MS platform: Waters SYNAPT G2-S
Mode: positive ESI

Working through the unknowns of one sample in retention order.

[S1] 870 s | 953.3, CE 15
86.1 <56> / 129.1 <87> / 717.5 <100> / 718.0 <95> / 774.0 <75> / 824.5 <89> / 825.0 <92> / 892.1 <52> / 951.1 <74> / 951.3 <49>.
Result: Reads as multiply charged ion. Another ion of the same compound would help confirm this. The spectrum may be mixed.

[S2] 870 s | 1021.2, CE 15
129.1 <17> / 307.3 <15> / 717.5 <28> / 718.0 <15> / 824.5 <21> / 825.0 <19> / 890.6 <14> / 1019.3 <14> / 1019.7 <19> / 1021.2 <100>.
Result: Reads as multiply charged ion. Another ion of the same compound would help confirm this. The spectrum may be mixed.

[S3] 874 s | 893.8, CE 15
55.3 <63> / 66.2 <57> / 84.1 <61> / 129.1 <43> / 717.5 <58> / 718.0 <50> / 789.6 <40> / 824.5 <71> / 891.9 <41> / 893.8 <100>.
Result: Reads as multiply charged ion. Another ion of the same compound would help confirm this. The spectrum may be mixed.
